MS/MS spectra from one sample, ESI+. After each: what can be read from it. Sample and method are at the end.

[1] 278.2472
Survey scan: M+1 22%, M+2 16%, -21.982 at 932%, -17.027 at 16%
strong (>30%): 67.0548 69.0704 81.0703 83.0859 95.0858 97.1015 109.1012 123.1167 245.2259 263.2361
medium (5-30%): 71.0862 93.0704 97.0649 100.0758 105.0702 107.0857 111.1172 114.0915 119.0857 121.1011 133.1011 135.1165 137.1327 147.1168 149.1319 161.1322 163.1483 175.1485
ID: Tentative composition C18H32NO+. RT = 2.0 min CE 35.
Annotated peaks: 67.0548 = C5H7+; 69.0704 = C5H9+; 71.0862 = C5H11+; 81.0703 = C6H9+; 83.0859 = C6H11+; 93.0704 = C7H9+; 95.0858 = C7H11+; 97.0649 = C6H9O+; 97.1015 = C7H13+; 100.0758 = C5H10NO+; 105.0702 = C8H9+; 107.0857 = C8H11+; 109.1012 = C8H13+; 111.1172 = C8H15+; 114.0915 = C6H12NO+; 119.0857 = C9H11+; 121.1011 = C9H13+; 123.1167 = C9H15+; 133.1011 = C10H13+; 135.1165 = C10H15+; 137.1327 = C10H17+; 147.1168 = C11H15+; 149.1319 = C11H17+; 161.1322 = C12H17+; 163.1483 = C12H19+; 175.1485 = C13H19+

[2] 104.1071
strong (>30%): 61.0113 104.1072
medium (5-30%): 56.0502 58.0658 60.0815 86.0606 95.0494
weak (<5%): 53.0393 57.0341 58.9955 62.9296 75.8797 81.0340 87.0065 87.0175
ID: The ion is C5H14NO+. The spectrum may be mixed. RT = 2.1 min CE 35.

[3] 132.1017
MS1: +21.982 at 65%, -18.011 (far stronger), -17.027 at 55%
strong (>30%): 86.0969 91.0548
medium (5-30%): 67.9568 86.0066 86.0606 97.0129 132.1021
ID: Ion C6H14NO2+, likely [M+H]+ of C6H13NO2; structure open. A better scan would help confirm this. RT = 2.1 min CE 35.
Structure candidates for C6H13NO2 [M+H]+, most likely first: Leucine, CC(C)CC(N)C(=O)O, p=25%; Isoleucine, CCC(C)C(N)C(=O)O, p=3%; not listed, p=72%
Annotated peaks: 86.0606 = C4H8NO+ (loss of C2H6O); 86.0969 = C5H12N+ (loss of CH2O2); 132.1021 = C6H14NO2+ precursor

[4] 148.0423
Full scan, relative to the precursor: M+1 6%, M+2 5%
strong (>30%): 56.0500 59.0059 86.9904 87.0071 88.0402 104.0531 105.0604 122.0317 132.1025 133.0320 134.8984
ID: Tentative composition C5H10NO2S+. RT = 2.1 min CE 35.

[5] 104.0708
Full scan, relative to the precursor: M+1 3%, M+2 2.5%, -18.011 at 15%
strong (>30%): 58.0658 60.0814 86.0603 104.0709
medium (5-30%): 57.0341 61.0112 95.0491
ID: Likely 3-aminoisobutanoic acid, CC(CN)C(=O)O or a close isomer (C4H9NO2, [M+H]+). RT = 2.2 min CE 35.
Structure candidates for C4H9NO2 [M+H]+, most likely first: 3-aminoisobutanoic acid, CC(CN)C(=O)O, p=35%; not listed, p=65%
Annotated peaks: 57.0341 = C3H5O+ (loss of CH5NO); 58.0658 = C3H8N+ (loss of CH2O2); 60.0814 = C3H10N+ (loss of CO2); 86.0603 = C4H8NO+ (loss of H2O); 104.0709 = C4H10NO2+ precursor

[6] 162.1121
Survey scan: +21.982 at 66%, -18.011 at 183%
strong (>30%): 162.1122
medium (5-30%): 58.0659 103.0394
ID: The ion is C7H16NO3+. A better scan would help confirm this. RT = 2.2 min CE 35.
Annotated peaks: 58.0659 = C3H8N+; 103.0394 = C4H7O3+ (loss of C3H9N); 162.1122 = C7H16NO3+ precursor

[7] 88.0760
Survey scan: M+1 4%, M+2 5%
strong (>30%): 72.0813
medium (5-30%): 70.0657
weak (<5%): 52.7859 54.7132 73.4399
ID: The ion is C4H10NO+. RT = 2.3 min CE 35.

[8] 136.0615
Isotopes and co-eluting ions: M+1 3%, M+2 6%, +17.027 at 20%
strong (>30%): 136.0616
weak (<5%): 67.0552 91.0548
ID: The ion is C5H6N5+. A better scan would help confirm this. RT = 2.4 min CE 35.

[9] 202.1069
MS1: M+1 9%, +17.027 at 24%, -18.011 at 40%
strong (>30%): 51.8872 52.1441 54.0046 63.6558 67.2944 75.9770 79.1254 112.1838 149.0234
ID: Tentative composition C9H16NO4+. A better scan would help confirm this. Some main peaks are unassigned, so the spectrum may be mixed. RT = 2.4 min CE 35.

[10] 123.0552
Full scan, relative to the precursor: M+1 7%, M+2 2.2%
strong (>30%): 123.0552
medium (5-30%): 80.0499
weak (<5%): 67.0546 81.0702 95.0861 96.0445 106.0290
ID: Likely Nicotinamide, NC(=O)c1cccnc1 or a close isomer (C6H6N2O, [M+H]+). Likely class: Pyridines and derivatives. RT = 2.4 min CE 35.
Structure candidates for C6H6N2O [M+H]+, most likely first: Nicotinamide, NC(=O)c1cccnc1, p=47%; not listed, p=53%
Annotated peaks: 67.0546 = C5H7+ (loss of CN2O); 80.0499 = C5H6N+ (loss of HNCO); 96.0445 = C5H6NO+ (loss of HCN); 106.0290 = C6H4NO+ (loss of NH3); 123.0552 = C6H7N2O+ precursor

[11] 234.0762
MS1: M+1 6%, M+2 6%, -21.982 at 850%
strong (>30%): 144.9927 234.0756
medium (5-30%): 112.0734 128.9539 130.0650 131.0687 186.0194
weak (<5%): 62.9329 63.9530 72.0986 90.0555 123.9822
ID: [M+Na]+ of C7H17NO4S; best candidate, uncertain: C[N+](C)(CCO)CCCS(=O)(=O)[O-]. RT = 2.5 min CE 35.
Structure candidates for C7H17NO4S [M+Na]+, most likely first: C[N+](C)(CCO)CCCS(=O)(=O)[O-], p=50%; not listed, p=50%
Annotated peaks: 90.0555 = C3H8NO2+; 112.0734 = C4H11NNaO+; 144.9927 = C3H6NaO3S+ (loss of C4H11NO); 234.0756 = C7H17NNaO4S+ precursor

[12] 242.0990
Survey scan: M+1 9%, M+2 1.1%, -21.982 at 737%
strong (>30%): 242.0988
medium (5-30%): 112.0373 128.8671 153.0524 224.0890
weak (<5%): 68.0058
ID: [M+Na]+ of C9H17NO5; best candidate, uncertain: pantothenic acid, CC(C)(CO)C(O)C(=O)NCCC(=O)O. RT = 2.5 min CE 35.
Structure candidates for C9H17NO5 [M+Na]+, most likely first: pantothenic acid, CC(C)(CO)C(O)C(=O)NCCC(=O)O, p=58%; not listed, p=42%
Annotated peaks: 112.0373 = C3H7NNaO2+; 153.0524 = C6H10NaO3+ (loss of C3H7NO2); 224.0890 = C9H15NNaO4+ (loss of H2O); 242.0988 = C9H17NNaO5+ precursor

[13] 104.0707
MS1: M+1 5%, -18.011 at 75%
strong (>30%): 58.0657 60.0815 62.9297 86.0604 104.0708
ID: Tentative composition C4H10NO2+. RT = 2.5 min CE 35.
Structure candidates, most likely first: 4-(aminomethyl)oxetan-2-ol, NCC1CC(O)O1 as [M+H]+, p=23%; gamma-Butyrolactone, O=C1CCCO1 as [M+NH4]+, p=6%; not listed, p=71%
Annotated peaks: 58.0657 = C3H8N+ (loss of CH2O2); 60.0815 = C3H10N+ (loss of CO2); 86.0604 = C4H8NO+ (loss of H2O); 104.0708 = C4H10NO2+ precursor

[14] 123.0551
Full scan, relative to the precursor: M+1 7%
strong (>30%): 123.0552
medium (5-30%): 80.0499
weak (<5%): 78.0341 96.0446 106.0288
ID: [M+H]+ of C6H6N2O, probably Nicotinamide, NC(=O)c1cccnc1. Likely class: Pyridines and derivatives. RT = 2.8 min CE 35.
Structure candidates for C6H6N2O [M+H]+, most likely first: Nicotinamide, NC(=O)c1cccnc1, p=90%; not listed, p=10%
Annotated peaks: 78.0341 = C5H4N+ (loss of CH3NO); 80.0499 = C5H6N+ (loss of HNCO); 96.0446 = C5H6NO+ (loss of HCN); 106.0288 = C6H4NO+ (loss of NH3); 123.0552 = C6H7N2O+ precursor

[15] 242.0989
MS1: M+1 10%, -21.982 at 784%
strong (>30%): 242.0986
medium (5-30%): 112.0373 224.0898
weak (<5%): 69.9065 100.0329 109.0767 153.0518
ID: [M+Na]+ of C9H17NO5, probably pantothenic acid, CC(C)(CO)C(O)C(=O)NCCC(=O)O. RT = 2.9 min CE 35.
Structure candidates for C9H17NO5 [M+Na]+, most likely first: pantothenic acid, CC(C)(CO)C(O)C(=O)NCCC(=O)O, p=82%; not listed, p=18%
Annotated peaks: 112.0373 = C3H7NNaO2+; 153.0518 = C6H10NaO3+ (loss of C3H7NO2); 224.0898 = C9H15NNaO4+ (loss of H2O); 242.0986 = C9H17NNaO5+ precursor

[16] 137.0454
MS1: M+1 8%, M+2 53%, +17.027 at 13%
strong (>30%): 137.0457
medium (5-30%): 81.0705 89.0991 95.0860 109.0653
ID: Tentative composition C5H5N4O+. RT = 3.0 min CE 35.

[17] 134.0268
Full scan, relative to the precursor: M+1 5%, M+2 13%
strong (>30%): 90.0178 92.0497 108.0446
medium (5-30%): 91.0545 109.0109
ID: Tentative composition C4H8NO2S+. A better scan would help confirm this. Some main peaks are unassigned, so the spectrum may be mixed. RT = 3.0 min CE 35.

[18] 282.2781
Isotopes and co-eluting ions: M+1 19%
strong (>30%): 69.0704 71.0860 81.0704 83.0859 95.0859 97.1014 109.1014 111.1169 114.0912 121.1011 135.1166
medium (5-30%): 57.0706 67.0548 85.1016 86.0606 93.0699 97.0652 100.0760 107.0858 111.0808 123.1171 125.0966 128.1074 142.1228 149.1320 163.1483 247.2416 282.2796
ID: Ion C18H36NO+, likely [M+H]+ of C18H35NO; structure open. RT = 3.1 min CE 35.
Annotated peaks: 57.0706 = C4H9+; 67.0548 = C5H7+; 69.0704 = C5H9+; 71.0860 = C5H11+; 81.0704 = C6H9+; 83.0859 = C6H11+; 85.1016 = C6H13+; 86.0606 = C4H8NO+; 93.0699 = C7H9+; 95.0859 = C7H11+; 97.0652 = C6H9O+; 97.1014 = C7H13+; 100.0760 = C5H10NO+; 107.0858 = C8H11+; 109.1014 = C8H13+; 111.0808 = C7H11O+; 111.1169 = C8H15+; 114.0912 = C6H12NO+; 121.1011 = C9H13+; 123.1171 = C9H15+; 125.0966 = C8H13O+; 128.1074 = C7H14NO+; 135.1166 = C10H15+; 142.1228 = C8H16NO+; 149.1320 = C11H17+; 247.2416 = C18H31+ (loss of H2O + NH3); 282.2796 = C18H36NO+ precursor

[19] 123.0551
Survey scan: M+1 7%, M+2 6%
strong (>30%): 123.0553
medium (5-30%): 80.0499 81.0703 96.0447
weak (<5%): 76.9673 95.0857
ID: Tentatively Nicotinamide, NC(=O)c1cccnc1 or a related isomer (C6H6N2O, [M+H]+). Likely class: Pyridines and derivatives. RT = 3.2 min CE 35.
Structure candidates for C6H6N2O [M+H]+, most likely first: Nicotinamide, NC(=O)c1cccnc1, p=34%; Isonicotinamide, NC(=O)c1ccncc1, p=18%; not listed, p=48%
Annotated peaks: 80.0499 = C5H6N+ (loss of HNCO); 96.0447 = C5H6NO+ (loss of HCN); 123.0553 = C6H7N2O+ precursor

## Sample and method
Organism: Mus musculus
Instrument: Thermo Q Exactive Orbitrap
Genotype: Akita (diabetic dam)
Material: placenta
Method: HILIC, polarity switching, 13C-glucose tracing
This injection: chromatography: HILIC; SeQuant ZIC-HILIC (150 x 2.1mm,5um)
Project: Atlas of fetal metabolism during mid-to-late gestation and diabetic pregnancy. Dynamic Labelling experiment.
